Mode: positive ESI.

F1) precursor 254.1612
strong (>30%): 195.1132 [C10H15N2O2+] 254.1611 [C11H20N5O2+ (precursor)]
weak (<5%): 105.0345 [C7H5O+] 167.1203 194.1281 [C10H16N3O+] 196.1156 219.0505 237.1333 [C11H17N4O2+]
Interpretation: Tentatively Verpacamide A, NC(N)=NCCCC1NC(=O)C2CCCN2C1=O or a related isomer (C11H19N5O2, [M+H]+). Class: Carboxylic acids and derivatives. It comes off at 0.5 min.
Structure candidates for C11H19N5O2 [M+H]+, most likely first: Verpacamide A, NC(N)=NCCCC1NC(=O)C2CCCN2C1=O (0.59); other (0.41)

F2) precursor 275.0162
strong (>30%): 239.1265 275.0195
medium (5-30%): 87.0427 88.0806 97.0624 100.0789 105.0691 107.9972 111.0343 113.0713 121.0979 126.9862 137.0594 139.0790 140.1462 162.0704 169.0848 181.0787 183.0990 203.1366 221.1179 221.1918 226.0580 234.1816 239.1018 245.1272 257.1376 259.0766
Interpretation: Low-mass fragments fit 87.0427 C4H7O2+. It comes off at 0.5 min.

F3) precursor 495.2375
strong (>30%): 159.1151 [C12H15+] 171.1163 [C13H15+] 277.1582 [C20H21O+] 295.1672 [C20H23O2+] 313.1771 [C20H25O3+] 495.2304 [C29H35O7+ (precursor)]
medium (5-30%): 105.0336 [C7H5O+] 124.0380 137.0587 [C8H9O2+] 160.1212 172.1193 175.1108 [C12H15O+] 185.1007 187.1087 189.1245 193.1257 225.1212 237.1330 [C10H21O6+] 268.1880 278.1621 296.1753 314.1823 355.1888 [C22H27O4+] 373.1916 417.2021 [C27H29O4+] 435.2193 [C27H31O5+] 437.2051 477.2215 [C29H33O6+]
Interpretation: Tentative composition C29H35O7+. It comes off at 2.1 min.

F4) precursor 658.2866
strong (>30%): 140.0344 [C6H6NO3+] 279.1709 [C20H23O+] 658.2847 [C34H44NO12+ (precursor)]
medium (5-30%): 124.0394 [C6H6NO2+] 141.0368 223.1484 [C17H19+] 251.1782 [C19H23+] 261.1588 269.1899 [C19H25O+] 280.1767 295.1719 [C13H27O7+] 297.1834 [C20H25O2+] 339.1888 399.2176 408.2121 418.2031 419.2029 [C23H31O7+] 436.2089 [C26H30NO5+] 478.2132 538.2455 [C30H36NO8+] 539.2473 [C27H39O11+] 598.2617 [C32H40NO10+] 599.2703
weak (<5%): 209.1321 [C16H17+] 265.1552 [C19H21O+] 267.1769 [C12H27O6+] 313.1777 [C20H25O3+] 496.2329 [C28H34NO7+]
Interpretation: Likely formula C34H43NO12 ([M+H]+, ion C34H44NO12+). It comes off at 1.3 min.

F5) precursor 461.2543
strong (>30%): 271.2059 [C19H27O+] 443.2448 [C26H35O6+] 461.2538 [C26H37O7+ (precursor)]
medium (5-30%): 127.0401 [C6H7O3+] 133.0858 133.1013 [C10H13+] 161.0944 [C11H13O+] 173.0441 [C7H9O5+] 175.1097 [C12H15O+] 177.1231 187.1131 [C13H15O+] 191.0555 [C7H11O6+] 201.1271 [C14H17O+] 203.1423 [C14H19O+] 211.1658 215.1427 [C15H19O+] 215.1768 [C16H23+] 255.1395 [C17H19O2+] 272.2105 281.1901 [C20H25O+] 283.2073 [C20H27O+] 299.1995 [C20H27O2+] 301.2136 [C20H29O2+] 379.2243 [C25H31O3+] 407.2169 [C26H31O4+] 425.2361 444.2493 459.1483
Interpretation: Tentative composition C26H37O7+. It comes off at 0.5 min.

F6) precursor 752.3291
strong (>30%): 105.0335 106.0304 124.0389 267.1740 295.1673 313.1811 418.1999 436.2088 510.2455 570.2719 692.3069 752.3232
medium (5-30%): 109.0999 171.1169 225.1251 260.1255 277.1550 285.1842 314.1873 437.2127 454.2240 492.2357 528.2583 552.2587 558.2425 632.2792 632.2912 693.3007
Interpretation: Candidate ion formulas, none certain: C33H54NO18+ (95% of fragment height). Precursor loses C2H4O2 to 692.3069. It comes off at 1.9 min.

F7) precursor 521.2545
strong (>30%): 261.1629 [C20H21+] 279.1730 [C20H23O+] 461.2310 [C29H33O5+]
medium (5-30%): 105.0335 [C7H5O+] 159.1167 [C12H15+] 171.1161 [C13H15+] 251.1790 [C19H23+] 262.1650 280.1764 297.1821 [C20H25O2+] 321.1830 [C22H25O2+] 401.2096 [C27H29O3+] 443.2195 [C29H31O4+] 444.2240 462.2355
weak (<5%): 95.0862 109.0648 121.0640 183.1159 203.1024 223.1463 246.1383 322.1861 339.1930 383.1989 [C27H27O2+] 402.2080 463.2383
Interpretation: Tentative composition C31H37O7+. It comes off at 2.2 min.

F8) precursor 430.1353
strong (>30%): 127.0386 [C6H7O3+] 145.0494 [C6H9O4+] 231.0497 [C9H11O7+] 249.0595 [C9H13O8+] 415.1779
medium (5-30%): 85.0290 [C4H5O2+] 89.0594 [C4H9O2+] 97.0283 [C5H5O2+] 105.0176 [C3H5O4+] 109.0265 [C6H5O2+] 133.0834 146.0530 147.0277 [C5H7O5+] 159.0284 [C6H7O5+] 213.0389 [C9H9O6+] 232.0487 250.0632 413.1600 415.2509 416.1799
weak (<5%): 73.0313 81.0350 [C5H5O+] 133.0485 [C5H9O4+] 177.0396 [C6H9O6+] 177.1132 [C8H17O4+] 317.2091 428.1425 428.1700
Interpretation: Likely formula C18H20O11 ([M+NH4]+, ion C18H24NO11+). It comes off at 0.5 min.

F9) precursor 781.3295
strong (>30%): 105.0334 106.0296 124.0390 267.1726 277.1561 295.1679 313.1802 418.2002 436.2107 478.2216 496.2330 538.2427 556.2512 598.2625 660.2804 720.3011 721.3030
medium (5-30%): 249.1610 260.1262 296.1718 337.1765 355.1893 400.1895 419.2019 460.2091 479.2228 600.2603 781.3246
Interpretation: Likely formula C41H49NO14 ([M+H]+, ion C41H50NO14+). What was isolated is the M+1 isotope of that ion. It comes off at 2.1 min.

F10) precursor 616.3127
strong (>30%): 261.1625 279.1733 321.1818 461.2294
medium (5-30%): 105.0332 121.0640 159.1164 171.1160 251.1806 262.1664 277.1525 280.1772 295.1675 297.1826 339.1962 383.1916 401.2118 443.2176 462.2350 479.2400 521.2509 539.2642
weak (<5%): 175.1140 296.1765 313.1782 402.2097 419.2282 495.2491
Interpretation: Candidate ion formulas, none certain: C33H46NO10+ (100% of fragment height). It comes off at 2.5 min.

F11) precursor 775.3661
strong (>30%): 105.0329 [C7H5O+] 124.0384 [C6H6NO2+] 267.1756 [C19H23O+] 277.1570 295.1676 313.1810 418.1991 [C26H28NO4+] 436.2096 [C26H30NO5+] 478.2188 [C28H32NO6+] 496.2295 [C28H34NO7+] 720.3058
medium (5-30%): 83.0512 106.0309 249.1635 [C19H21+] 260.1277 [C15H18NO3+] 355.1870 373.2003 [C22H29O5+] 400.1923 417.2091 460.2142 518.2565 538.2427 540.2370 [C26H38NO11+] 558.2460 578.2796 600.2532 660.2771 [C37H42NO10+] 775.3653 [C39H55N2O14+ (precursor)]
Interpretation: Tentative composition C39H55N2O14+. Another ion of the same compound would help confirm this. It comes off at 2.2 min.

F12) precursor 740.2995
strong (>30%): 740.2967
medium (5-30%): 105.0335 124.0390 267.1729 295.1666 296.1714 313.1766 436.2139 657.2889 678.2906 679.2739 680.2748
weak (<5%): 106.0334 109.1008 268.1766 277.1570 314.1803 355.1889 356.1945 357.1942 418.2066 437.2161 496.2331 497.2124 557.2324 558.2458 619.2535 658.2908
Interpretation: Candidate ion formulas, none certain: C31H50NO19+ (96% of fragment height). It comes off at 1.9 min.

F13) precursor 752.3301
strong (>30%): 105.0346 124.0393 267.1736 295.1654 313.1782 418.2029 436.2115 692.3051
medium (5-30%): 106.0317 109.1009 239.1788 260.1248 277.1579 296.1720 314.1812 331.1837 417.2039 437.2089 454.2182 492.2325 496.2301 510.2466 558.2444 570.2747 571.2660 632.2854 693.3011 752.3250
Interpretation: Candidate ion formulas, none certain: C40H50NO13+ (96% of fragment height). Precursor loses C2H4O2 to 692.3051. It comes off at 2.4 min.

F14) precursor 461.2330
strong (>30%): 261.1625 [C20H21+] 279.1725 [C20H23O+] 461.2310 [C29H33O5+ (precursor)]
medium (5-30%): 105.0336 [C7H5O+] 159.1185 171.1159 [C13H15+] 251.1747 262.1667 280.1771 297.1846 [C20H25O2+]
weak (<5%): 95.0839 106.0360 121.0627 135.0772 139.0741 169.0979 203.1077 223.1450 [C17H19+] 237.1607 263.1711 321.1832 [C22H25O2+] 339.1896
Interpretation: Tentative composition C29H33O5+. Class: Prenol lipids. It comes off at 2.4 min.

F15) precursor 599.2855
strong (>30%): 261.1624 [C20H21+] 279.1719 [C20H23O+]
medium (5-30%): 93.0753 105.0332 [C7H5O+] 121.0652 [C8H9O+] 124.0373 157.1021 [C12H13+] 159.1126 169.0995 [C13H13+] 171.1163 [C13H15+] 187.1072 221.1302 [C17H17+] 249.1657 [C19H21+] 251.1754 259.1439 262.1656 277.1575 [C20H21O+] 280.1775 295.1747 [C13H27O7+] 297.1799 319.1698 [C22H23O2+] 321.1803 [C22H25O2+] 339.1857 401.2097 [C27H29O3+] 443.2178 461.2283 [C29H33O5+] 462.2414 480.2344
Interpretation: Likely formula C33H42O10 ([M+H]+, ion C33H43O10+). It comes off at 2.3 min.

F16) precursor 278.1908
strong (>30%): 233.1316 [C18H17+] 278.1899 [C20H24N+ (precursor)]
medium (5-30%): 91.0549 [C7H7+] 105.0699 [C8H9+] 117.0694 [C9H9+] 191.0850 [C15H11+] 234.1351
weak (<5%): 84.0818 [C5H10N+] 106.0747 118.0727 129.0698 141.0701 155.0846 [C12H11+] 163.0384 178.0772 179.0842 [C14H11+] 181.0489 192.0888 205.1001 [C16H13+] 207.1164 218.1081
Interpretation: Tentative composition C20H24N+. This scan alone may not settle the call. It comes off at 0.5 min.

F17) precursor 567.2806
strong (>30%): 283.2047 [C20H27O+] 301.2159 [C20H29O2+]
medium (5-30%): 85.0283 [C4H5O2+] 105.0166 [C3H5O4+] 109.0297 [C6H5O2+] 109.0996 [C8H13+] 127.0385 [C6H7O3+] 133.0881 145.0484 [C6H9O4+] 159.0262 161.0941 [C11H13O+] 171.1153 [C13H15+] 175.1081 177.1261 [C12H17O+] 187.1115 [C13H15O+] 213.1279 [C15H17O+] 227.1409 [C16H19O+] 227.1776 [C17H23+] 231.0475 [C9H11O7+] 241.1550 255.2079 [C19H27+] 265.1965 [C20H25+] 273.2207 [C19H29O+] 284.2065 285.2156 302.2156 549.2692 [C29H41O10+] 550.2664
Interpretation: Likely formula C29H42O11 ([M+H]+, ion C29H43O11+). It comes off at 0.5 min.

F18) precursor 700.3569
strong (>30%): 277.1575 [C20H21O+] 295.1673 [C20H23O2+] 313.1758 [C20H25O3+] 337.1780 [C22H25O3+] 355.1910 397.1997 415.2076 [C24H31O6+] 503.2644 605.2939 [C32H45O11+]
medium (5-30%): 187.1085 267.1712 [C19H23O+] 278.1589 296.1712 356.1895 [C14H30NO9+] 373.1942 [C29H25+] 416.2094 443.2415 [C26H35O6+] 475.2322 485.2527 [C21H41O12+] 495.2333 504.2701 522.2470 535.2589 545.2754 [C23H45O14+] 582.2668 [C32H40NO9+] 606.3012 623.3104 [C32H47O12+] 698.2827
Interpretation: Tentative composition C34H54NO14+. It comes off at 2.1 min.

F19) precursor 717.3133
strong (>30%): 105.0333 [C7H5O+] 277.1591 [C20H21O+] 295.1666 [C20H23O2+] 304.2838 313.1768 [C20H25O3+] 355.1890 [C22H27O4+]
medium (5-30%): 124.0395 159.0906 187.1095 [C13H15O+] 197.1143 [C11H17O3+] 221.1257 225.1234 249.1621 [C19H21+] 253.1558 [C18H21O+] 267.1701 285.1821 [C19H25O2+] 295.2118 [C14H31O6+] 296.1674 302.2645 327.1954 [C21H27O3+] 331.1956 337.1777 [C22H25O3+] 339.1790 [C18H27O6+] 373.1965 399.2057 415.2053 [C24H31O6+] 475.2349 597.2656 [C33H41O10+]
Interpretation: Tentative composition C37H49O14+. It comes off at 1.9 min.
Structure candidates for C37H48O14 [M+H]+, most likely first: C=C1C(OC2OC(CO)C(O)C(O)C2O)CCC2(C)C(OC(C)=O)C(OC(=O)c3ccccc3)C3=C(C)C(=O)CC3(C(C)(C)O)C(OC(C)=O)C12 (0.14); other (0.86)

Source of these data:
Source: Euphorbia peplus
Instrument: Maxis II q-TOF
Preparation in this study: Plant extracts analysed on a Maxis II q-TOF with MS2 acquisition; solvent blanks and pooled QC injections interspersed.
Title: Various plant parts
MassIVE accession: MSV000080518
